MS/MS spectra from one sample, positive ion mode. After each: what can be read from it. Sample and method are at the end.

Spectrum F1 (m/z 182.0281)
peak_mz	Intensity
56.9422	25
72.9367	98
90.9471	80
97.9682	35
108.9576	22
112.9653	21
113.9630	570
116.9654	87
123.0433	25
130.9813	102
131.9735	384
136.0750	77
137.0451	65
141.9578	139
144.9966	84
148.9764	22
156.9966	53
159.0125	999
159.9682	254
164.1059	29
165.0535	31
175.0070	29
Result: Likely inorganic or metal-containing ion. A better scan would help confirm this. RT 0.7 min.

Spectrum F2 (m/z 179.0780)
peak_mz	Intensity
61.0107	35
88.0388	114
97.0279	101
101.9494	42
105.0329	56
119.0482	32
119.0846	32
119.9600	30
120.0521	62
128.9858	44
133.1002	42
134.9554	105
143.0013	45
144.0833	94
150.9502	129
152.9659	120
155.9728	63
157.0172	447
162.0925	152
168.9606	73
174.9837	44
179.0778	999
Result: Ion formula C7H12N2NaO2+; adduct and structure open. This ion alone may not settle the call. RT 0.8 min.

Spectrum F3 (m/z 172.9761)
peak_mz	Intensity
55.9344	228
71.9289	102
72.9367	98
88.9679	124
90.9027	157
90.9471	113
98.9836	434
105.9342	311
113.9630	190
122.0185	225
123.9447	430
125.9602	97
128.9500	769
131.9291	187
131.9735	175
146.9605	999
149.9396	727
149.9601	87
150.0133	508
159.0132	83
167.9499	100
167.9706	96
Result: Likely inorganic or metal-containing ion. RT 0.8 min.

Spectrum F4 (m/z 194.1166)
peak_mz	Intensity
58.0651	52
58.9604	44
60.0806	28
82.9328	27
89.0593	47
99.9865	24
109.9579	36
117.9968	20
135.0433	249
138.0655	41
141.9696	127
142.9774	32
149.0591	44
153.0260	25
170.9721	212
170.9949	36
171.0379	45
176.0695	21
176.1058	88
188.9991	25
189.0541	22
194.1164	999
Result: Ion formula C11H16NO2+; adduct and structure open. RT 0.8 min.

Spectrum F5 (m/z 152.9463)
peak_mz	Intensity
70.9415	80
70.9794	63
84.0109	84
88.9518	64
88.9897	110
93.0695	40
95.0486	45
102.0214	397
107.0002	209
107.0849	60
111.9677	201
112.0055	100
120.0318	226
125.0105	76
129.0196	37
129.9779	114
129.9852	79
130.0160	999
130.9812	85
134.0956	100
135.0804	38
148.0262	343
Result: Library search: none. No formula scored well. RT 0.8 min.

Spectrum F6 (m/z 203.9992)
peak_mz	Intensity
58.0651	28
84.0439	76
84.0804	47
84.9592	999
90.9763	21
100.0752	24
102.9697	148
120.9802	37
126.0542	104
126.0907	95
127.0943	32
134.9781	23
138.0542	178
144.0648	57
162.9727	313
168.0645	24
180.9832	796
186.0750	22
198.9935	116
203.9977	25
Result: Likely inorganic or metal-containing ion. RT 0.7 min.

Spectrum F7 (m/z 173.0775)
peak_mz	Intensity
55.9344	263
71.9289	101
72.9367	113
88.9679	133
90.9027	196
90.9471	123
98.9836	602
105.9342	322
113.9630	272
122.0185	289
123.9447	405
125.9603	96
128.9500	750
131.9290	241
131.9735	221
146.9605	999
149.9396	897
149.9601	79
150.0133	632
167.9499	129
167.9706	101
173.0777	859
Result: Best ion formula, uncertain: C6H14NaO4+. A better scan would help confirm this. Much of the strong signal is not assigned to this ion. RT 0.7 min.

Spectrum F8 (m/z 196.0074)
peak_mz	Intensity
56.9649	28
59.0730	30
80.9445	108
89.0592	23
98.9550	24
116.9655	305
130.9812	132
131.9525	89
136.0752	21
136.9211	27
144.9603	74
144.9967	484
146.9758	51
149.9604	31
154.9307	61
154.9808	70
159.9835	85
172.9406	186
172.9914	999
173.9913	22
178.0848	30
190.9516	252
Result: Likely inorganic or metal-containing ion. RT 0.9 min.

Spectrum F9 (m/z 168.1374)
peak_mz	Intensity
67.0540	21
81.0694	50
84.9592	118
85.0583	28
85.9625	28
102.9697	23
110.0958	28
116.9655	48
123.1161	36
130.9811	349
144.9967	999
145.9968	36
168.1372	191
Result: Best ion formula, uncertain: C10H18NO+. A better scan would help confirm this. Much of the strong signal is not assigned to this ion. RT 0.8 min.

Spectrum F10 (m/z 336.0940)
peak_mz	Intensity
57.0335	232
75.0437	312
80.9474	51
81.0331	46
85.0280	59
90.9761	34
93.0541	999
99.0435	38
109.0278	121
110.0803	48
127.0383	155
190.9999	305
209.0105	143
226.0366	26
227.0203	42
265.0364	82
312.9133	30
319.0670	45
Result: Tentatively O=S(=O)(O)CC1OC(OCC(O)CO)C(O)C(O)C1O or a related isomer (C9H18O10S, [M+NH4]+). Likely class: Glycerolipids. RT 0.7 min.
Chance of each structure for C9H18O10S [M+NH4]+: O=S(=O)(O)CC1OC(OCC(O)CO)C(O)C(O)C1O 0.52; O=S(=O)(O)CC1OC(OC(CO)CO)C(O)C(O)C1O 0.09; not listed 0.39
Fragment ions: 319.0670 C9H19O10S+ (NH3 lost); 265.0364 C9H13O7S+ (H9NO3 lost); 227.0203 C6H11O7S+; 209.0105 C6H9O6S+; 190.9999 C6H7O5S+; 127.0383 C6H7O3+; 109.0278 C6H5O2+; 93.0541 C3H9O3+; 85.0280 C4H5O2+; 81.0331 C5H5O+; 75.0437 C3H7O2+; 57.0335 C3H5O+

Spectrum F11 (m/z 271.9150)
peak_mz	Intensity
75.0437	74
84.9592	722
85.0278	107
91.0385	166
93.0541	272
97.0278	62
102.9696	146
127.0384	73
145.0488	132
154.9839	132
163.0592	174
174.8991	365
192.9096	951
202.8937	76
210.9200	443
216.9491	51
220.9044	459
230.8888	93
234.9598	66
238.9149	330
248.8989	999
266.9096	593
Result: Likely inorganic or metal-containing ion. RT 0.7 min.

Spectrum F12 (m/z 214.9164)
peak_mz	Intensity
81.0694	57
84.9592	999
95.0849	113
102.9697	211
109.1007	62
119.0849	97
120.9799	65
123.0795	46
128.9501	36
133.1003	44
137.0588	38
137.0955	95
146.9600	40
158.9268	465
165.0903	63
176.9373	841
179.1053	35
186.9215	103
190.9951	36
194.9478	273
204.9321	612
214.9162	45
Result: Likely inorganic or metal-containing ion. RT 0.8 min.

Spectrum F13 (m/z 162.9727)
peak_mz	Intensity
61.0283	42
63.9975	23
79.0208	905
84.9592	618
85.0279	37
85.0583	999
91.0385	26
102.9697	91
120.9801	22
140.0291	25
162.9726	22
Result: Likely inorganic or metal-containing ion. A better scan would help confirm this. RT 0.7 min.

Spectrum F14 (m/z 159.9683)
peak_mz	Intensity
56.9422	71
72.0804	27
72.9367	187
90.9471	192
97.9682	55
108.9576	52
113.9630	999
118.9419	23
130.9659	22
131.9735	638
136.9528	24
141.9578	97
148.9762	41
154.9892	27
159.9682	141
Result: Likely inorganic or metal-containing ion. RT 0.8 min.

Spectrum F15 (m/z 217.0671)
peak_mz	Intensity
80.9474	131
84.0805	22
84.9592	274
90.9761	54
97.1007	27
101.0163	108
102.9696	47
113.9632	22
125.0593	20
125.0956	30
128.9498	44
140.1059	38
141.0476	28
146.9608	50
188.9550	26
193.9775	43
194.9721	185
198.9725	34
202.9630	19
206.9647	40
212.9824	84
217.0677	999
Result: Best ion formula, uncertain: C7H14NaO6+. A better scan would help confirm this. RT 0.8 min.

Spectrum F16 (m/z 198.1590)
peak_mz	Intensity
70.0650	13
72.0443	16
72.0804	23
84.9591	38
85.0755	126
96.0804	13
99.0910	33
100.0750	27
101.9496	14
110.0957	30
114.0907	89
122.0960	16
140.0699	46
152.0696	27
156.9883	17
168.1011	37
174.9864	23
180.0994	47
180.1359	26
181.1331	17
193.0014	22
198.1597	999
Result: Best ion formula, uncertain: C10H20N3O+. RT 0.7 min.
Fragment ions: 198.1597 C10H20N3O+ (precursor); 181.1331 C10H17N2O+ (NH3 lost); 122.0960 C8H12N+ (C2H8N2O lost); 114.0907 C6H12NO+ (C4H8N2 lost); 110.0957 C7H12N+ (C3H8N2O lost); 100.0750 C5H10NO+ (C5H10N2 lost); 99.0910 C5H11N2+ (C5H9NO lost); 96.0804 C6H10N+; 85.0755 C4H9N2+; 72.0804 C4H10N+; 72.0443 C3H6NO+; 70.0650 C4H8N+

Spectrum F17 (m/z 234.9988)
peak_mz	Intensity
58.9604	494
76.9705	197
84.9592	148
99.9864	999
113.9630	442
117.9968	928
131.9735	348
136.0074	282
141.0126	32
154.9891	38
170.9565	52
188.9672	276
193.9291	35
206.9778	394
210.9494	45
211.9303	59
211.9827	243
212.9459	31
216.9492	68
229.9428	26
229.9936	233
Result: Likely inorganic or metal-containing ion. RT 0.8 min.

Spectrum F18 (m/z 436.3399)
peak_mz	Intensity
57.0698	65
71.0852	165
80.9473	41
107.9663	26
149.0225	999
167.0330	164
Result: C26H46NO4+; most likely C26H42O4 as [M+NH4]+. No structure assigned. Likely class: Benzene and substituted derivatives. RT 0.8 min.
Chance of each structure for C26H42O4 [M+NH4]+: Dinonyl phthalate, CCCCCCCCCOC(=O)c1ccccc1C(=O)OCCCCCCCCC 0.11; Octyl decyl phthalate, CCCCCCCCCCOC(=O)c1ccccc1C(=O)OCCCCCCCC 0.05; 1-O-heptyl 2-O-undecyl benzene-1,2-dicarboxylate, CCCCCCCCCCCOC(=O)c1ccccc1C(=O)OCCCCCCC 0.04; bis(2-ethylheptyl) benzene-1,2-dicarboxylate, CCCCCC(CC)COC(=O)c1ccccc1C(=O)OCC(CC)CCCCC 0.03; not listed 0.77
Fragment ions: 167.0330 C8H7O4+; 149.0225 C8H5O3+; 71.0852 C5H11+; 57.0698 C4H9+

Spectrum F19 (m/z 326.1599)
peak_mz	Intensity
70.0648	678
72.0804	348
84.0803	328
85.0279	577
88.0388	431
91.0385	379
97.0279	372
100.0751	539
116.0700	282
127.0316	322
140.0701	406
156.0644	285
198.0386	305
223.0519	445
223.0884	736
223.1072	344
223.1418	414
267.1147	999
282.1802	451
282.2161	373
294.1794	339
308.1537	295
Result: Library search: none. No formula scored well. Low-mass fragments fit 156.0644 C7H10NO3+, 140.0701 C7H10NO2+, 116.0700 C5H10NO2+, 100.0751 C5H10NO+, 97.0279 C5H5O2+, 91.0385 C3H7O3+, 88.0388 C3H6NO2+, 85.0279 C4H5O2+, 84.0803 C5H10N+, 72.0804 C4H10N+, 70.0648 C4H8N+. Commonly read as 84.0803 (lysine or pipecolate immonium), 70.0648 (proline immonium), though other structures fit. RT 0.7 min.

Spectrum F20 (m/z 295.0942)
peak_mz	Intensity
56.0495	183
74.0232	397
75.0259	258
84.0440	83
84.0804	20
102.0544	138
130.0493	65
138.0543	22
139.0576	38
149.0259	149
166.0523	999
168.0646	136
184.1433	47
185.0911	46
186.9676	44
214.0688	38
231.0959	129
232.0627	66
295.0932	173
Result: Tentatively gamma-Glutamyl-methionine sulfoxide, C[S+]([O-])CCC(NC(=O)CCC(N)C(=O)O)C(=O)O (C10H18N2O6S, [M+H]+). Likely class: Carboxylic acids and derivatives. RT 0.7 min.
Chance of each structure for C10H18N2O6S [M+H]+: gamma-Glutamyl-methionine sulfoxide, C[S+]([O-])CCC(NC(=O)CCC(N)C(=O)O)C(=O)O 0.55; C[S+]([O-])CCC(NC(=O)C(N)CCC(=O)O)C(=O)O 0.04; not listed 0.41
Fragment ions: 295.0932 C10H19N2O6S+ (precursor); 232.0627 C9H14NO4S+ (CH5NO2 lost); 231.0959 C9H15N2O5+ (CH4OS lost); 185.0911 C8H13N2O3+; 168.0646 C8H10NO3+; 166.0523 C5H12NO3S+; 149.0259 C5H9O3S+; 130.0493 C5H8NO3+; 102.0544 C4H8NO2+; 84.0440 C4H6NO+; 75.0259 C3H7S+; 74.0232 C2H4NO2+; 56.0495 C3H6N+

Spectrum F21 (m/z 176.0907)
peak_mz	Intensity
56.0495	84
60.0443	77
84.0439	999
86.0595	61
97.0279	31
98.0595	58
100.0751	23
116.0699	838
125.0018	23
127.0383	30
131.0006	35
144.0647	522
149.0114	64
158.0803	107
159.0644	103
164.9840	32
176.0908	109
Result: Tentatively dimethyl 2-aminopentanedioate, COC(=O)CCC(N)C(=O)OC (C7H13NO4, [M+H]+). Likely class: Carboxylic acids and derivatives. RT 0.7 min.
Chance of each structure for C7H13NO4 [M+H]+: dimethyl 2-aminopentanedioate, COC(=O)CCC(N)C(=O)OC 0.69; not listed 0.31
Fragment ions: 176.0908 C7H14NO4+ (precursor); 159.0644 C7H11O4+ (NH3 lost); 158.0803 C7H12NO3+ (H2O lost); 144.0647 C6H10NO3+ (CH4O lost); 116.0699 C5H10NO2+ (C2H4O2 lost); 98.0595 C5H8NO+ (C2H6O3 lost); 86.0595 C4H8NO+ (C3H6O3 lost); 84.0439 C4H6NO+ (C3H8O3 lost); 60.0443 C2H6NO+; 56.0495 C3H6N+

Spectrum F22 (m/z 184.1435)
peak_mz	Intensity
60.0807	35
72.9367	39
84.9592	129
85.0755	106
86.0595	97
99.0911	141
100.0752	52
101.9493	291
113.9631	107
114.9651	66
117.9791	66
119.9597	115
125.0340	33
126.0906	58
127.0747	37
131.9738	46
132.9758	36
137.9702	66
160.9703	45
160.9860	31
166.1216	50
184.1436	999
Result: Best ion formula, uncertain: C9H18N3O+. This spectrum alone may not be enough to confirm it. RT 0.7 min.

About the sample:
Source given for the study: environmental samples
Study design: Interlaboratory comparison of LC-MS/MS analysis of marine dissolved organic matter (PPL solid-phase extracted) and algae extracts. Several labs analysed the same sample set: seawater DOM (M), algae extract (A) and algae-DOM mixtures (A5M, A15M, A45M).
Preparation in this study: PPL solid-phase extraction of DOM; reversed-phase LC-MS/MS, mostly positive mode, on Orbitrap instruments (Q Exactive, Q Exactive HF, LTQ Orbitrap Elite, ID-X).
Run details: method: laboratory 30; material: algae extract; extract: PPL solid-phase extraction
Title: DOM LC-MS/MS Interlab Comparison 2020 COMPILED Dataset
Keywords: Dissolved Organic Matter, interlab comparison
